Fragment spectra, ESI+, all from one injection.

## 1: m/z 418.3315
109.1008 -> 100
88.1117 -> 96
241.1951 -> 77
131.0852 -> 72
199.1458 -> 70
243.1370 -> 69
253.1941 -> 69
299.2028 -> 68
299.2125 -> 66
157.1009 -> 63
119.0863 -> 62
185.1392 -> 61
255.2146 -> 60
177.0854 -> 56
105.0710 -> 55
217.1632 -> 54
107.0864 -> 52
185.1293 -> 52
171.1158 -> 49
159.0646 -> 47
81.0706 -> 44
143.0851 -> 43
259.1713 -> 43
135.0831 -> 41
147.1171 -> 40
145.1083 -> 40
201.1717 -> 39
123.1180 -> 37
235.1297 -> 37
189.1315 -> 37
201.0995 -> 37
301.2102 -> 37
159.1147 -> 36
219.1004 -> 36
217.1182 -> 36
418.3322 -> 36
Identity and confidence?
The ion is C26H44NO3+. tR 11.4 min.

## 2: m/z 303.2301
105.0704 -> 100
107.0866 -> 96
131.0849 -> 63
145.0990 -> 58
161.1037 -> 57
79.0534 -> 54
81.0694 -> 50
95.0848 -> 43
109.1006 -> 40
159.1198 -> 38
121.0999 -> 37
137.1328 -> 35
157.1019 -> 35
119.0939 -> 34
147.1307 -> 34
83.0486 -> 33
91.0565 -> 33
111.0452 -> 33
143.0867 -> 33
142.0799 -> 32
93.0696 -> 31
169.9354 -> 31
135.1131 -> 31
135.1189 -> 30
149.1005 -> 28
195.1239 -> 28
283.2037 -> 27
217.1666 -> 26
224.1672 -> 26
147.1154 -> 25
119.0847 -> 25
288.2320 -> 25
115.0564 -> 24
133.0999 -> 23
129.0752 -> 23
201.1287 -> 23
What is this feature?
The ion is C20H31O2+. tR 11.2 min.

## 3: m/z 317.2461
105.0688 -> 100
145.1003 -> 74 [C11H13+]
91.0547 -> 71 [C7H7+]
119.0850 -> 65 [C9H11+]
131.0842 -> 52
95.0858 -> 49 [C7H11+]
157.1017 -> 49 [C12H13+]
161.0965 -> 49 [C11H13O+]
143.0854 -> 48 [C11H11+]
93.0699 -> 48 [C7H9+]
109.1068 -> 47
133.1024 -> 42
109.1009 -> 38 [C8H13+]
107.0856 -> 35 [C8H11+]
81.0690 -> 34 [C6H9+]
185.1331 -> 32 [C14H17+]
159.1166 -> 30 [C12H15+]
155.0884 -> 29
147.1161 -> 28 [C11H15+]
197.1315 -> 27
201.1645 -> 26 [C15H21+]
121.1007 -> 25 [C9H13+]
211.1454 -> 25
69.0685 -> 25
169.1013 -> 22 [C13H13+]
129.0751 -> 22
199.1522 -> 22
215.1393 -> 21
109.0669 -> 21
172.1283 -> 21
183.1219 -> 20
117.0685 -> 19
123.1152 -> 19
144.0981 -> 19
154.0766 -> 18
184.1322 -> 18
Identity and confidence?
The ion is C21H33O2+. tR 12.1 min.

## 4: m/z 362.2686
298.2146 -> 100
330.2450 -> 83
109.1019 -> 55 [C8H13+]
105.0697 -> 48 [C8H9+]
69.0696 -> 47 [C5H9+]
95.0859 -> 43 [C7H11+]
145.1010 -> 43 [C11H13+]
131.0859 -> 42 [C10H11+]
332.2593 -> 42 [C21H34NO2+ (CH2O lost)]
119.0857 -> 41 [C9H11+]
107.0857 -> 39 [C8H11+]
159.1160 -> 38 [C12H15+]
319.2285 -> 35 [C20H31O3+ (C2H5N lost)]
81.0698 -> 32 [C6H9+]
185.1298 -> 30
133.1017 -> 29 [C10H13+]
93.0698 -> 28 [C7H9+]
143.0847 -> 28 [C11H11+]
157.1008 -> 28 [C12H13+]
187.1469 -> 26
331.2426 -> 25
121.1015 -> 24 [C9H13+]
91.0541 -> 24 [C7H7+]
186.0905 -> 24 [C12H12NO+]
299.2202 -> 23
255.2142 -> 23
188.1068 -> 23 [C12H14NO+]
199.1476 -> 22 [C15H19+]
161.1327 -> 22 [C12H17+]
160.0736 -> 22
173.1315 -> 21 [C13H17+]
216.1385 -> 21 [C14H18NO+]
135.1159 -> 21 [C10H15+]
270.2220 -> 20 [C19H28N+ (C3H8O3 lost)]
55.0539 -> 19 [C4H7+]
123.1169 -> 18 [C9H15+]
What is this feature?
C22H36NO3+; most likely C22H35NO3 as [M+H]+. No structure assigned. tR 10.0 min.

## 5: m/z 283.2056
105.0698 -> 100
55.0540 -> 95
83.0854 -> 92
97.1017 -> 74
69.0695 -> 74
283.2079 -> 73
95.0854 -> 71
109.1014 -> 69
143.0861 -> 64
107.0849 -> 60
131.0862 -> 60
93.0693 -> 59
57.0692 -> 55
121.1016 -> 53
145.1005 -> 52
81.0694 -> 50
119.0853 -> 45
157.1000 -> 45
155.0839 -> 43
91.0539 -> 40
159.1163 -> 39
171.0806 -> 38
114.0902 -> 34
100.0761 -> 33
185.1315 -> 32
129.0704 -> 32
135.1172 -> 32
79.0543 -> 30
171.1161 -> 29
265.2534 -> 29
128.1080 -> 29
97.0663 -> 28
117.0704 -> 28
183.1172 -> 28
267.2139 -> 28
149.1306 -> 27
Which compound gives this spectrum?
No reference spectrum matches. No confident formula. Low-mass fragments fit 171.1161 C13H15+, 159.1163 C12H15+, 145.1005 C11H13+, 143.0861 C11H11+, 135.1172 C10H15+, 131.0862 C10H11+, 129.0704 C10H9+, 121.1016 C9H13+, 119.0853 C9H11+, 117.0704 C9H9+, 109.1014 C8H13+, 107.0849 C8H11+, 105.0698 C8H9+, 97.1017 C7H13+, 95.0854 C7H11+, 93.0693 C7H9+, 91.0539 C7H7+, 83.0854 C6H11+, 81.0694 C6H9+, 79.0543 C6H7+, 69.0695 C5H9+, 57.0692 C4H9+, 55.0540 C4H7+. tR 10.6 min.

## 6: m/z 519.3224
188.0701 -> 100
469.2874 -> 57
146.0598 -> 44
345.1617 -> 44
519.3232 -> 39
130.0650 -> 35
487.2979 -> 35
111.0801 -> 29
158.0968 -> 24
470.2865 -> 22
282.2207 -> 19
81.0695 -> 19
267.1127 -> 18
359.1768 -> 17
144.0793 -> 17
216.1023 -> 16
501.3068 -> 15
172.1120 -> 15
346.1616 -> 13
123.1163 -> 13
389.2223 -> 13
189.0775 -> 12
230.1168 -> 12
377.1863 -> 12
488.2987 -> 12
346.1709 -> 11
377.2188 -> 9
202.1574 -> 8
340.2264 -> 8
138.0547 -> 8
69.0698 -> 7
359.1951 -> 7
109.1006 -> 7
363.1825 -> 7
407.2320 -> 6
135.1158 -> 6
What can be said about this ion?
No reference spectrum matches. No confident formula. Neutral losses: CH4O to 487.2979. Low-mass fragments fit 172.1120 C12H14N+, 158.0968 C11H12N+, 130.0650 C9H8N+, 123.1163 C9H15+, 109.1006 C8H13+, 81.0695 C6H9+, 69.0698 C5H9+. tR 10.1 min.

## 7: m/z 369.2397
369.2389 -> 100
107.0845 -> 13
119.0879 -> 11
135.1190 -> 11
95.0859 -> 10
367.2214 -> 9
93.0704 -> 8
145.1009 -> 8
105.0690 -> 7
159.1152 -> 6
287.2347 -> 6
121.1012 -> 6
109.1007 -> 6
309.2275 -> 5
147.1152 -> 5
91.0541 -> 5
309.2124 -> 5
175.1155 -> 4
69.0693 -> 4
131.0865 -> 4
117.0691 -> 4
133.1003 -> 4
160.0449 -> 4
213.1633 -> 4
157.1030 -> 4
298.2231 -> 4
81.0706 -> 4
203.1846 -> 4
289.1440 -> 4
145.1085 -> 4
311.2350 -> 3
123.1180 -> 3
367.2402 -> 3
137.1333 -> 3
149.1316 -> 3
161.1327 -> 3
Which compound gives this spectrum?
C22H34NaO3+; most likely C22H34O3 as [M+Na]+. No structure assigned. tR 10.7 min.

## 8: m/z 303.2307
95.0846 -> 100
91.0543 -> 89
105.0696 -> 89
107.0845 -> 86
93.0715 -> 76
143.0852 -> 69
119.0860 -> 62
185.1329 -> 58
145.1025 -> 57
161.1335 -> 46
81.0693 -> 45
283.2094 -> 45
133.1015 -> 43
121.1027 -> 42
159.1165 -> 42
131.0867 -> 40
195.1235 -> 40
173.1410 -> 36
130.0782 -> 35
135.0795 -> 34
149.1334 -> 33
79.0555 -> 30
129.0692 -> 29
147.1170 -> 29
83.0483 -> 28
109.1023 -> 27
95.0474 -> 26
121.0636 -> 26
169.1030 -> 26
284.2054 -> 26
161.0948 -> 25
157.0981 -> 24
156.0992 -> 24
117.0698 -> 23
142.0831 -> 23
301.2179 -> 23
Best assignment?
The ion is C20H31O2+. tR 12.0 min.

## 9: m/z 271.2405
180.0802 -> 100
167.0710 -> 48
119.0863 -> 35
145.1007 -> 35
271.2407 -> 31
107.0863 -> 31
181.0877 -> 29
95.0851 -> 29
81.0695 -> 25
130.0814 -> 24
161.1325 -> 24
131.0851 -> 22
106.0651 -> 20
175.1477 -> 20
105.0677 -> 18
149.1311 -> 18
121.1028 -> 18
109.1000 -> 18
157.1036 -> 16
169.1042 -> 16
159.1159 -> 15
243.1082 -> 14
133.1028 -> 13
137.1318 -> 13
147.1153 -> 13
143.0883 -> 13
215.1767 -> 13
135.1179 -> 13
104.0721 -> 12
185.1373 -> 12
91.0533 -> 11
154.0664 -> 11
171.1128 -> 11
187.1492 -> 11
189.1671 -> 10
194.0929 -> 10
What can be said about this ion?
Ion formula probably C20H31+. This scan alone may not settle the call. Some main peaks are unassigned, so the spectrum may be mixed. tR 11.9 min.

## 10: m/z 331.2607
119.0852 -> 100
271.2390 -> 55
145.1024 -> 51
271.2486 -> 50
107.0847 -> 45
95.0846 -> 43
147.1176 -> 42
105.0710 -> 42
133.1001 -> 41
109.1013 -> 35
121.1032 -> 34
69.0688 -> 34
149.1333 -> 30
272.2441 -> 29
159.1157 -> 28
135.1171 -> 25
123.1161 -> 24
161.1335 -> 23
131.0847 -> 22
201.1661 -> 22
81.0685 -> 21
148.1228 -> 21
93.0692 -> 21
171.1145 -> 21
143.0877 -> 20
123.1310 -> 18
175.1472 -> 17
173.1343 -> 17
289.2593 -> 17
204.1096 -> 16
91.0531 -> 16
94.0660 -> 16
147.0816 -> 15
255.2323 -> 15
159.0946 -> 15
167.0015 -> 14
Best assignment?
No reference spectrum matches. No confident formula. Neutral losses: C2H4O2 to 271.2390. Low-mass fragments fit 149.1333 C11H17+, 135.1171 C10H15+, 131.0847 C10H11+, 123.1161 C9H15+, 119.0852 C9H11+, 109.1013 C8H13+, 107.0847 C8H11+, 95.0846 C7H11+, 94.0660 C6H8N+, 93.0692 C7H9+. tR 12.5 min.

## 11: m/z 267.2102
267.2118 -> 100 [C20H27+ (precursor)]
197.1310 -> 47
143.0851 -> 36 [C11H11+]
155.0849 -> 34 [C12H11+]
169.1000 -> 31
145.1006 -> 27 [C11H13+]
211.1451 -> 26
105.0704 -> 26 [C8H9+]
157.1003 -> 25 [C12H13+]
183.1170 -> 24 [C14H15+ (C6H12 lost)]
129.0693 -> 24 [C10H9+]
85.0280 -> 23
171.1151 -> 21
95.0863 -> 20 [C7H11+]
168.0944 -> 20
225.1618 -> 20
131.0844 -> 19
119.0854 -> 19 [C9H11+]
107.0856 -> 19 [C8H11+]
167.0901 -> 18
196.1246 -> 17 [C15H16+•]
195.1193 -> 16
91.0537 -> 16 [C7H7+]
185.1362 -> 16
93.0702 -> 15 [C7H9+]
128.0624 -> 14 [C10H8+•]
142.0783 -> 14 [C11H10+•]
159.1158 -> 14 [C12H15+]
159.1225 -> 14
141.0720 -> 14
156.0912 -> 12
121.1003 -> 11 [C9H13+]
209.1405 -> 11
211.1618 -> 10
135.1166 -> 10 [C10H15+]
199.1512 -> 10
Best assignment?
The ion is C20H27+. tR 10.8 min.

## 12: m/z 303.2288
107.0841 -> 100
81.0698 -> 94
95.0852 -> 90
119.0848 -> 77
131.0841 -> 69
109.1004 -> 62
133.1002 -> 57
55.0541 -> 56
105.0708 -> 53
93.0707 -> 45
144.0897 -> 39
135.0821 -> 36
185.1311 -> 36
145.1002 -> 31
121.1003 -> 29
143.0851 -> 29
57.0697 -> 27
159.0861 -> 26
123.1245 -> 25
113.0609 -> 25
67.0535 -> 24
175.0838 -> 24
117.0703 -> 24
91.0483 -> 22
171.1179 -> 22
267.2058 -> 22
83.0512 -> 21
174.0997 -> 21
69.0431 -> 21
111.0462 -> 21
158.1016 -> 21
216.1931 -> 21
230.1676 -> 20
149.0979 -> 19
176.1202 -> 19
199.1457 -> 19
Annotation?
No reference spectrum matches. No confident formula. Low-mass fragments fit 121.1003 C9H13+, 109.1004 C8H13+, 95.0852 C7H11+, 93.0707 C7H9+, 81.0698 C6H9+, 67.0535 C5H7+, 57.0697 C4H9+, 55.0541 C4H7+. tR 11.6 min.

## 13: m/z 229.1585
105.0711 -> 100
91.0541 -> 98 [C7H7+]
229.1594 -> 93 [C16H21O+ (precursor)]
145.1005 -> 78 [C11H13+ (C5H8O lost)]
131.0849 -> 75 [C10H11+ (C6H10O lost)]
143.0849 -> 75 [C11H11+ (C5H10O lost)]
117.0686 -> 64
119.0852 -> 59 [C9H11+]
157.1017 -> 52 [C12H13+ (C4H8O lost)]
93.0710 -> 48
95.0850 -> 48 [C7H11+]
128.0617 -> 47 [C10H8+•]
155.0854 -> 46 [C12H11+ (C4H10O lost)]
169.1012 -> 43 [C13H13+ (C3H8O lost)]
142.0768 -> 42 [C11H10+•]
159.1211 -> 36
107.0856 -> 36 [C8H11+]
79.0540 -> 34 [C6H7+]
133.1005 -> 34 [C10H13+ (C6H8O lost)]
211.1461 -> 33
173.1013 -> 33
129.0673 -> 32
109.1020 -> 32 [C8H13+]
81.0692 -> 31 [C6H9+]
117.0762 -> 30
171.1143 -> 29
173.0956 -> 26 [C12H13O+ (C4H8 lost)]
115.0541 -> 25 [C9H7+]
201.1655 -> 24
141.0683 -> 23
121.0659 -> 23
167.0844 -> 22
144.0930 -> 21 [C11H12+•]
156.0934 -> 21 [C12H12+•]
130.0755 -> 19
146.1102 -> 19
What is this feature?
The ion is C16H21O+. tR 10.9 min.

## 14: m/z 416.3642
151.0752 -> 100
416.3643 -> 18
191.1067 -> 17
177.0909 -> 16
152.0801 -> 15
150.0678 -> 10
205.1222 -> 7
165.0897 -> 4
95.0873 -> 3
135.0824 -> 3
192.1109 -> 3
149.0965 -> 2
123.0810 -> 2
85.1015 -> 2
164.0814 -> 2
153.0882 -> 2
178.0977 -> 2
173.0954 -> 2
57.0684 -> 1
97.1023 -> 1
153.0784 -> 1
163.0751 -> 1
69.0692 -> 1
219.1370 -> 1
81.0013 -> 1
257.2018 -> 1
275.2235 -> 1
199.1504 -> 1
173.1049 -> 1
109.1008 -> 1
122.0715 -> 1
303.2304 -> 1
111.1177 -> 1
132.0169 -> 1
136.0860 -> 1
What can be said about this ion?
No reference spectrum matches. Ranked ion formulas (unconfirmed): C24H51NO2P+ (score 0.08, explains 64%). tR 12.2 min.

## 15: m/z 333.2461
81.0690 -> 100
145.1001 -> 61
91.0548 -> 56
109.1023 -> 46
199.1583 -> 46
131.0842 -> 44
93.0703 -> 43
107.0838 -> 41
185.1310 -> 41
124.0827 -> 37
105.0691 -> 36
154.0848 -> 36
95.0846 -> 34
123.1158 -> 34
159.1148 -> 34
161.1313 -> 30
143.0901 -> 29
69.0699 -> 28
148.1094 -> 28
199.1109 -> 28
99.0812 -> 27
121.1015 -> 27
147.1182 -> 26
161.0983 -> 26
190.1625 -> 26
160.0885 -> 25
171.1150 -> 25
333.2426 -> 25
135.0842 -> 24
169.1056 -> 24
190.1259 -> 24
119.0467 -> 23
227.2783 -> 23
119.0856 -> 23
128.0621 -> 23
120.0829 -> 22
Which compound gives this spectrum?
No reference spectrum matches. No confident formula. Low-mass fragments fit 121.1015 C9H13+, 119.0856 C9H11+, 105.0691 C8H9+, 99.0812 C6H11O+, 95.0846 C7H11+, 93.0703 C7H9+, 91.0548 C7H7+, 81.0690 C6H9+, 69.0699 C5H9+. tR 12.1 min.

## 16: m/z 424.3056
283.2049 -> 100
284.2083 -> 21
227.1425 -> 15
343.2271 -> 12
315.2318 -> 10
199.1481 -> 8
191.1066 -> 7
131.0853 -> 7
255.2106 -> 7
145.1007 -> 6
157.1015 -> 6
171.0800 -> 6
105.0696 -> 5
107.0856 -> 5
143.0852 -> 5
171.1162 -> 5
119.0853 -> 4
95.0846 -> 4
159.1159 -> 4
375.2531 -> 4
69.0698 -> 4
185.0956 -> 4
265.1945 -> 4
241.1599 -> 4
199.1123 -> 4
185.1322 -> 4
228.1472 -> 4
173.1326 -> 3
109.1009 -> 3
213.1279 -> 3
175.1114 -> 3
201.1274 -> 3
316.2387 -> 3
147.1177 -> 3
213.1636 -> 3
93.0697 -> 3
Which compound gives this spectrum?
C24H42NO5+; most likely C24H38O5 as [M+NH4]+. No structure assigned. Some main peaks are unassigned, so the spectrum may be mixed. tR 10.6 min.

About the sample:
Organism or sample type: Dictyotales
Mass spectrometer: UHPLC-ESI-MS qTof
Preparation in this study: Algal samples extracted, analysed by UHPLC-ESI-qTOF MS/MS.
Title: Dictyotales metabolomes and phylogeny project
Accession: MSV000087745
